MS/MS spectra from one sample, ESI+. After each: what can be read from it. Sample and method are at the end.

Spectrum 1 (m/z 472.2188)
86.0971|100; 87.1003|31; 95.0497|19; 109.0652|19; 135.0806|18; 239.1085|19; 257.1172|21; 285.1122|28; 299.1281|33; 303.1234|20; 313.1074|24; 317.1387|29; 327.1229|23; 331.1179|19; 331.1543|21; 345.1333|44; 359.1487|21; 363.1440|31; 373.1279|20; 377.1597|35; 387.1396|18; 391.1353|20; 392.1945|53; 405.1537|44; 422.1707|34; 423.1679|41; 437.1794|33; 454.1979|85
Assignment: The ion is C22H34NO10+. This scan alone may not settle the call. Eluted at 7.2 min.

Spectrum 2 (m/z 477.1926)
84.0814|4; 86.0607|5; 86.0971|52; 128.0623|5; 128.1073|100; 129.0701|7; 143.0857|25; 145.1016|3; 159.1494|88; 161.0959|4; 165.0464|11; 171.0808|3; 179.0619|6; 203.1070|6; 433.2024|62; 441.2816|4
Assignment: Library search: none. No confident formula. Low-mass fragments fit 159.1494 C8H19N2O+, 143.0857 C11H11+, 129.0701 C10H9+, 128.1073 C7H14NO+, 86.0971 C5H12N+, 86.0607 C4H8NO+. Possible markers: 86.0971 (leucine or isoleucine immonium). Eluted at 7.2 min.

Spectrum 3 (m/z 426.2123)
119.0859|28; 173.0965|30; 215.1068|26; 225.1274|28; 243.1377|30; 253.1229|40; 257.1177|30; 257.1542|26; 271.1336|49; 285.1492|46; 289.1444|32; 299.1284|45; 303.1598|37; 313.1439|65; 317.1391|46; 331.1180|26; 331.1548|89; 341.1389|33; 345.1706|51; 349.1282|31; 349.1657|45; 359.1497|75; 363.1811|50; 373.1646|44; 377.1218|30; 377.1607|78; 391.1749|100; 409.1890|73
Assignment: C21H32NO8+; most likely C21H28O8 as [M+NH4]+. No structure assigned. Eluted at 7.4 min.
Peak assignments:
  377.1607 C20H25O7+ (loss of CH7NO)
  363.1811 C20H27O6+ (loss of CH5NO2)
  359.1497 C20H23O6+ (loss of CH9NO2)
  349.1657 C19H25O6+ (loss of C2H7NO2)
  345.1706 C20H25O5+ (loss of CH7NO3)
  341.1389 C20H21O5+ (loss of CH11NO3)
  331.1548 C19H23O5+ (loss of C2H9NO3)
  331.1180 C18H19O6+ (loss of C3H13NO2)
  317.1391 C18H21O5+
  313.1439 C19H21O4+
  303.1598 C18H23O4+
  299.1284 C18H19O4+
  289.1444 C17H21O4+
  285.1492 C18H21O3+
  257.1542 C17H21O2+
  225.1274 C16H17O+
  215.1068 C14H15O2+
  173.0965 C12H13O+
  119.0859 C9H11+

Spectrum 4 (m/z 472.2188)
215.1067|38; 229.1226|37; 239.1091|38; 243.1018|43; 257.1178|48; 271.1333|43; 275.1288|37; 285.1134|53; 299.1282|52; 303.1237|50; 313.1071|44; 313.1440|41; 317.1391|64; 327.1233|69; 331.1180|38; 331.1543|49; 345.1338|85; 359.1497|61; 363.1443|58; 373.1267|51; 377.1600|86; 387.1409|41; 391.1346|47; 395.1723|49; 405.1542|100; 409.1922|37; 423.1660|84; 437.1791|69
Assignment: C22H34NO10+; most likely C22H30O10 as [M+NH4]+. No structure assigned. Eluted at 7.4 min.
Peak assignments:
  423.1660 C21H27O9+ (loss of CH7NO)
  395.1723 C20H27O8+ (loss of C2H7NO2)
  377.1600 C20H25O7+ (loss of C2H9NO3)
  363.1443 C19H23O7+
  359.1497 C20H23O6+
  345.1338 C19H21O6+
  331.1543 C19H23O5+
  327.1233 C19H19O5+
  313.1440 C19H21O4+
  275.1288 C16H19O4+
  257.1178 C16H17O3+
  243.1018 C15H15O3+
  229.1226 C15H17O2+
  215.1067 C14H15O2+

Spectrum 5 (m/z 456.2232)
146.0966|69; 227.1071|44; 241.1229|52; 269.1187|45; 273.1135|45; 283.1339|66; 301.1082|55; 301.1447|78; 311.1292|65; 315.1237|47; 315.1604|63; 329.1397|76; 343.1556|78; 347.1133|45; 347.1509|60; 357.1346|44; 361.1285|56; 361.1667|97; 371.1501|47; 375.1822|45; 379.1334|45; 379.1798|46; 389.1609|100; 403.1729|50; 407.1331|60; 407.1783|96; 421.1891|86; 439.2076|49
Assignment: The ion is C22H34NO9+. Eluted at 7.3 min.

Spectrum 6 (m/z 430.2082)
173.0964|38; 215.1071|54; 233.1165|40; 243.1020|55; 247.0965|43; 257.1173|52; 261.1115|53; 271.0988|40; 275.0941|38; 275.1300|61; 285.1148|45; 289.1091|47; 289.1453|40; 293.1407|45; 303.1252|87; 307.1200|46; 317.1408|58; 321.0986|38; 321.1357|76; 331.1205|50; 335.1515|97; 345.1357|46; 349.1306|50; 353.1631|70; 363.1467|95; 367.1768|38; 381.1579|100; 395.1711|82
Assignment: C20H32NO9+; most likely C20H28O9 as [M+NH4]+. No structure assigned. Eluted at 7.2 min.

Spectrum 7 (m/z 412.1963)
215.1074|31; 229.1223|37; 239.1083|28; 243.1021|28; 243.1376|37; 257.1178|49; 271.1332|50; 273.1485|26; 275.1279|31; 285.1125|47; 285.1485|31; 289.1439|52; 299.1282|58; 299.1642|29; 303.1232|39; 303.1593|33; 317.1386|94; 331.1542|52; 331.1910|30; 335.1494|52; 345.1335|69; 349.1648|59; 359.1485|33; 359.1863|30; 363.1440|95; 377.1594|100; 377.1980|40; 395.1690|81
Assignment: C20H30NO8+; most likely C20H26O8 as [M+NH4]+. No structure assigned. Eluted at 7.2 min.
Peak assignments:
  363.1440 C19H23O7+ (loss of CH7NO)
  349.1648 C19H25O6+ (loss of CH5NO2)
  345.1335 C19H21O6+ (loss of CH9NO2)
  335.1494 C18H23O6+ (loss of C2H7NO2)
  331.1542 C19H23O5+ (loss of CH7NO3)
  317.1386 C18H21O5+ (loss of C2H9NO3)
  303.1593 C18H23O4+
  303.1232 C17H19O5+
  299.1282 C18H19O4+
  289.1439 C17H21O4+
  285.1485 C18H21O3+
  285.1125 C17H17O4+
  275.1279 C16H19O4+
  273.1485 C17H21O3+
  271.1332 C17H19O3+
  229.1223 C15H17O2+
  215.1074 C14H15O2+

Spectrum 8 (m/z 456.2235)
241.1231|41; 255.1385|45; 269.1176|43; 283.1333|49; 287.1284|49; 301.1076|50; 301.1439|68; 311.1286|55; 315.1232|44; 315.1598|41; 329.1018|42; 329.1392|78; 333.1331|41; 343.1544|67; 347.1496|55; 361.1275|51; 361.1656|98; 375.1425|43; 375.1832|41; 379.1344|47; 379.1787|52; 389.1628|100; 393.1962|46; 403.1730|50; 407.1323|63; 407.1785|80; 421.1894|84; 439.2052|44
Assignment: The ion is C22H34NO9+. This scan alone may not settle the call. Eluted at 7.2 min.

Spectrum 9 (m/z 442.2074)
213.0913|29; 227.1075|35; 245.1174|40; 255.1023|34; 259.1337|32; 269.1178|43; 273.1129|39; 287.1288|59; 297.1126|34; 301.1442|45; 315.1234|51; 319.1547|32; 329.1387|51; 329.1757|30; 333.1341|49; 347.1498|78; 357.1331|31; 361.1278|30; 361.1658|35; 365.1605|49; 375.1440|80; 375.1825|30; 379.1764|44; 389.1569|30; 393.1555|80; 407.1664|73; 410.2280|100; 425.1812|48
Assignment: C21H32NO9+; most likely C21H28O9 as [M+NH4]+. No structure assigned. Eluted at 7.2 min.
Peak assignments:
  425.1812 C21H29O9+ (loss of NH3)
  393.1555 C20H25O8+ (loss of CH7NO)
  379.1764 C20H27O7+ (loss of CH5NO2)
  375.1440 C20H23O7+ (loss of CH9NO2)
  365.1605 C19H25O7+ (loss of C2H7NO2)
  361.1658 C20H25O6+ (loss of CH7NO3)
  347.1498 C19H23O6+ (loss of C2H9NO3)
  333.1341 C18H21O6+
  329.1757 C20H25O4+
  329.1387 C19H21O5+
  319.1547 C18H23O5+
  315.1234 C18H19O5+
  301.1442 C18H21O4+
  297.1126 C18H17O4+
  259.1337 C16H19O3+
  245.1174 C15H17O3+
  227.1075 C15H15O2+
  213.0913 C14H13O2+

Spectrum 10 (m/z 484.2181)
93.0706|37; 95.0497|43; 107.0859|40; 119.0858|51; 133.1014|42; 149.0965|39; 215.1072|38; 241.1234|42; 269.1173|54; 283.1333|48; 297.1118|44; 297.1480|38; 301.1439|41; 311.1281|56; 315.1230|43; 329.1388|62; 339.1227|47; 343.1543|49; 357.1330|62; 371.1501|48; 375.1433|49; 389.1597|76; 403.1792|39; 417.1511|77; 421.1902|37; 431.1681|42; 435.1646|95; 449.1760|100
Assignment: C23H34NO10+; most likely C23H30O10 as [M+NH4]+. No structure assigned. Eluted at 7.3 min.

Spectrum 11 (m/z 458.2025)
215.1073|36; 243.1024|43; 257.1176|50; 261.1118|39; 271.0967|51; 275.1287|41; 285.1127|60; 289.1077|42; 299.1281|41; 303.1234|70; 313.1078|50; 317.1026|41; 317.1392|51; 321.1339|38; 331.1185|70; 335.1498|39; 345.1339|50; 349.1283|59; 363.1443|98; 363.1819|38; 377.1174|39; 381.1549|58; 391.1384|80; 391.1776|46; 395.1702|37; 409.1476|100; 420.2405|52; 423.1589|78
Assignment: C21H32NO10+; most likely C21H28O10 as [M+NH4]+. No structure assigned. Eluted at 7.0 min.
Peak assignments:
  395.1702 C20H27O8+ (loss of CH5NO2)
  381.1549 C19H25O8+ (loss of C2H7NO2)
  363.1819 C20H27O6+ (loss of CH5NO4)
  363.1443 C19H23O7+ (loss of C2H9NO3)
  345.1339 C19H21O6+
  335.1498 C18H23O6+
  331.1185 C18H19O6+
  321.1339 C17H21O6+
  317.1392 C18H21O5+
  313.1078 C18H17O5+
  299.1281 C18H19O4+
  275.1287 C16H19O4+
  243.1024 C15H15O3+
  215.1073 C14H15O2+

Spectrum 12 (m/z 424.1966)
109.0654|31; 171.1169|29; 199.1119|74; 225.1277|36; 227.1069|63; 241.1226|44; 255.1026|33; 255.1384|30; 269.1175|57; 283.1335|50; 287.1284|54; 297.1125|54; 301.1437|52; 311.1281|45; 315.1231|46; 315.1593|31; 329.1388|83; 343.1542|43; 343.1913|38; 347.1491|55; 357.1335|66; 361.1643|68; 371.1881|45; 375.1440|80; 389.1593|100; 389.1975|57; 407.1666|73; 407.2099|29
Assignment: C21H30NO8+; most likely C21H26O8 as [M+NH4]+. No structure assigned. Eluted at 7.3 min.
Peak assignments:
  357.1335 C20H21O6+ (loss of CH9NO2)
  347.1491 C19H23O6+ (loss of C2H7NO2)
  343.1542 C20H23O5+ (loss of CH7NO3)
  329.1388 C19H21O5+ (loss of C2H9NO3)
  315.1593 C19H23O4+
  315.1231 C18H19O5+
  311.1281 C19H19O4+
  301.1437 C18H21O4+
  297.1125 C18H17O4+
  287.1284 C17H19O4+
  283.1335 C18H19O3+
  255.1384 C17H19O2+
  241.1226 C16H17O2+
  227.1069 C15H15O2+
  225.1277 C16H17O+
  199.1119 C14H15O+
  171.1169 C13H15+
  109.0654 C7H9O+

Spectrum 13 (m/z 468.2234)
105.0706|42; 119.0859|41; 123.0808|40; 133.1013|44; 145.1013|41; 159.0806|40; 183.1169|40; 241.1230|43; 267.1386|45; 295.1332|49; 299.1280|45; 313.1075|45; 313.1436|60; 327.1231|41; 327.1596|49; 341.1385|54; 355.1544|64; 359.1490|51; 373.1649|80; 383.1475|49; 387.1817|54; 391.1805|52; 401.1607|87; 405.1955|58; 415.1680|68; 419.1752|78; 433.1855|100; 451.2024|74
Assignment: C23H34NO9+; most likely C23H30O9 as [M+NH4]+. No structure assigned. Eluted at 7.2 min.
Peak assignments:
  401.1607 C22H25O7+ (loss of CH9NO2)
  387.1817 C22H27O6+ (loss of CH7NO3)
  373.1649 C21H25O6+ (loss of C2H9NO3)
  355.1544 C21H23O5+
  341.1385 C20H21O5+
  327.1596 C20H23O4+
  241.1230 C16H17O2+
  183.1169 C14H15+
  159.0806 C11H11O+
  123.0808 C8H11O+
  119.0859 C9H11+
  105.0706 C8H9+

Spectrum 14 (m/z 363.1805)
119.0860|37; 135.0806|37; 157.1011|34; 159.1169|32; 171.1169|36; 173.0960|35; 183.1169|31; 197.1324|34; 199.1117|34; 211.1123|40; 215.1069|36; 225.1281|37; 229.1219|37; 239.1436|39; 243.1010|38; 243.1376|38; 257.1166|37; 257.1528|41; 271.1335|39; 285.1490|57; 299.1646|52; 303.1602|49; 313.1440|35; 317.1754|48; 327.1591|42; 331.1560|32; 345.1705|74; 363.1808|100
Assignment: C20H27O6+; most likely C20H26O6 as [M+H]+. No structure assigned. Eluted at 7.3 min.
Peak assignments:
  363.1808 C20H27O6+ (precursor)
  345.1705 C20H25O5+ (loss of H2O)
  331.1560 C19H23O5+ (loss of CH4O)
  317.1754 C19H25O4+ (loss of CH2O2)
  313.1440 C19H21O4+ (loss of CH6O2)
  303.1602 C18H23O4+ (loss of C2H4O2)
  299.1646 C19H23O3+ (loss of CH2O2 + H2O)
  285.1490 C18H21O3+ (loss of C2H6O3)
  271.1335 C17H19O3+ (loss of C3H8O3)
  239.1436 C17H19O+
  225.1281 C16H17O+
  215.1069 C14H15O2+
  211.1123 C15H15O+
  199.1117 C14H15O+
  197.1324 C15H17+
  183.1169 C14H15+
  173.0960 C12H13O+
  171.1169 C13H15+
  159.1169 C12H15+
  157.1011 C12H13+
  135.0806 C9H11O+
  119.0860 C9H11+

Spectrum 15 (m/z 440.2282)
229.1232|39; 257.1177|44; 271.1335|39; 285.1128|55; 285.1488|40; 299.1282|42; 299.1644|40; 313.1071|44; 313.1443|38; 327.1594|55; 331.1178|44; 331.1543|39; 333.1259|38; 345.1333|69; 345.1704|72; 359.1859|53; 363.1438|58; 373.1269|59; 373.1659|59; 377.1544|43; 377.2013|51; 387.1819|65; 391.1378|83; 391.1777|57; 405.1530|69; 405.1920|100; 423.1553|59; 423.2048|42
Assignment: C22H34NO8+; most likely C22H30O8 as [M+NH4]+. No structure assigned. Eluted at 7.1 min.

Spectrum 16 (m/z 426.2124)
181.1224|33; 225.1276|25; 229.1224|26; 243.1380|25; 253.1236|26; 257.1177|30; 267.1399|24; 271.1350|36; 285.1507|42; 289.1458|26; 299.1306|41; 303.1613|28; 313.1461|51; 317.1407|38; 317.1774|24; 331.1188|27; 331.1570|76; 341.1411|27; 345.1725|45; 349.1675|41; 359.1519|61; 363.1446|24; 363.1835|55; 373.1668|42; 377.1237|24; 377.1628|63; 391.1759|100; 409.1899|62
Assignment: The ion is C21H32NO8+. This scan alone may not settle the call. Eluted at 7.1 min.

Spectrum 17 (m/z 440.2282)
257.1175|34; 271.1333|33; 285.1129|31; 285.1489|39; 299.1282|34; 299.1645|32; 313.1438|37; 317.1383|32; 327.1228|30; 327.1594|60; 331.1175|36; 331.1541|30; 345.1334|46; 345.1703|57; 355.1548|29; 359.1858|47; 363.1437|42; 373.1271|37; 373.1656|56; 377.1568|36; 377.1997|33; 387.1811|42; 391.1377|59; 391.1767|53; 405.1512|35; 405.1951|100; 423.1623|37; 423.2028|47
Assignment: C22H34NO8+; most likely C22H30O8 as [M+NH4]+. No structure assigned. Eluted at 7.4 min.
Peak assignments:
  423.2028 C22H31O8+ (loss of NH3)
  391.1767 C21H27O7+ (loss of CH7NO)
  387.1811 C22H27O6+ (loss of 2 H2O + NH3)
  373.1656 C21H25O6+ (loss of CH9NO2)
  359.1858 C21H27O5+ (loss of CH7NO3)
  355.1548 C21H23O5+ (loss of CH11NO3)
  345.1703 C20H25O5+ (loss of C2H9NO3)
  345.1334 C19H21O6+ (loss of C3H13NO2)
  331.1541 C19H23O5+
  327.1594 C20H23O4+
  327.1228 C19H19O5+
  313.1438 C19H21O4+
  299.1645 C19H23O3+

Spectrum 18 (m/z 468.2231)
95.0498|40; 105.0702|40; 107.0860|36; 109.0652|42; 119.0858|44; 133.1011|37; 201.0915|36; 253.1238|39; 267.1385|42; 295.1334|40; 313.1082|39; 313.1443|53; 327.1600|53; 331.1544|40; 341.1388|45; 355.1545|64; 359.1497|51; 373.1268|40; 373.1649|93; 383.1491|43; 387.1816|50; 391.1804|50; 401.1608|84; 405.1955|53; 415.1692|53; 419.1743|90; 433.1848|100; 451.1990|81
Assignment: C23H34NO9+; most likely C23H30O9 as [M+NH4]+. No structure assigned. Eluted at 7.4 min.
Peak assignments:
  451.1990 C23H31O9+ (loss of NH3)
  401.1608 C22H25O7+ (loss of CH9NO2)
  387.1816 C22H27O6+ (loss of CH7NO3)
  383.1491 C22H23O6+ (loss of CH11NO3)
  373.1649 C21H25O6+ (loss of C2H9NO3)
  359.1497 C20H23O6+
  355.1545 C21H23O5+
  341.1388 C20H21O5+
  331.1544 C19H23O5+
  327.1600 C20H23O4+
  253.1238 C17H17O2+
  201.0915 C13H13O2+
  119.0858 C9H11+
  109.0652 C7H9O+
  107.0860 C8H11+
  105.0702 C8H9+
  95.0498 C6H7O+

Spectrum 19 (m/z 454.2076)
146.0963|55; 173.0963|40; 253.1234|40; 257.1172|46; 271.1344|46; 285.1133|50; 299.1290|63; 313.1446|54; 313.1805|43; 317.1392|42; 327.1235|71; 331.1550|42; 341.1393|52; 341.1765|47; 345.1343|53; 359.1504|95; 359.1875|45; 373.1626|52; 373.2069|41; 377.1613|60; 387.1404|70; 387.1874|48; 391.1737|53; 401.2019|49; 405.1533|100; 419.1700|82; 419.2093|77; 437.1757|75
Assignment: The ion is C22H32NO9+. Eluted at 7.3 min.
Peak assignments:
  377.1613 C20H25O7+ (loss of C2H7NO2)
  359.1875 C21H27O5+ (loss of CH5NO4)
  359.1504 C20H23O6+ (loss of C2H9NO3)
  345.1343 C19H21O6+
  341.1765 C21H25O4+
  341.1393 C20H21O5+
  331.1550 C19H23O5+
  327.1235 C19H19O5+
  317.1392 C18H21O5+
  313.1805 C20H25O3+
  313.1446 C19H21O4+
  271.1344 C17H19O3+
  257.1172 C16H17O3+
  173.0963 C12H13O+

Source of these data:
Source given for the study: environmental samples
Instrument: Q Exactive
Preparation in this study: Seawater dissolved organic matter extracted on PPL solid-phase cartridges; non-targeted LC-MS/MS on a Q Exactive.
Extract: PPL solid-phase extraction
Setting: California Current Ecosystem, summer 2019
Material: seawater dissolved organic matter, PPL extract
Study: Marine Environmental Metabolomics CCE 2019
